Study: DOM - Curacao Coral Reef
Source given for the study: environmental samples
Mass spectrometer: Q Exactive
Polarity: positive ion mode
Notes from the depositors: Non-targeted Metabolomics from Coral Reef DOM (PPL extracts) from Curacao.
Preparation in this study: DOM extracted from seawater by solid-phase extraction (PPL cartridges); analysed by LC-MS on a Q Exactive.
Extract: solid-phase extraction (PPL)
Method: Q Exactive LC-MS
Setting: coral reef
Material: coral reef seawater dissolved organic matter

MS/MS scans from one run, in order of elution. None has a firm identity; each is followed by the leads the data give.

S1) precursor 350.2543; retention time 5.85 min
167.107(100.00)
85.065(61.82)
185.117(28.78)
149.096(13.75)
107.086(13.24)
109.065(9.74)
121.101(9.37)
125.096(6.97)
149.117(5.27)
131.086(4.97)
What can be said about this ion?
Likely formula C17H32O6 ([M+NH4]+, ion C17H36NO6+).
Fragment ions: 85.065 C5H9O+; 107.086 C8H11+; 109.065 C7H9O+; 121.101 C9H13+; 125.096 C8H13O+; 131.086 C10H11+; 149.096 C10H13O+; 149.117 C7H17O3+; 167.107 C10H15O2+; 185.117 C10H17O3+

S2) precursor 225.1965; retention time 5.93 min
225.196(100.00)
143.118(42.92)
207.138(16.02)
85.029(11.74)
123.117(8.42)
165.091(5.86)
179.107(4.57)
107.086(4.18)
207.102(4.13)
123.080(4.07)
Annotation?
Likely formula C13H24N2O ([M+H]+, ion C13H25N2O+).
Fragment ions: 107.086 C8H11+; 123.080 C8H11O+; 123.117 C9H15+; 143.118 C7H15N2O+; 225.196 C13H25N2O+ precursor

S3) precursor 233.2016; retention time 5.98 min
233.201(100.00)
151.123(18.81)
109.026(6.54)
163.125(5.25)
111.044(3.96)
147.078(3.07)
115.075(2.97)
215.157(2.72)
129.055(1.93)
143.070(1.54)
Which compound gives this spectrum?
Fragments with one fitting formula: 151.123 C9H15N2+.
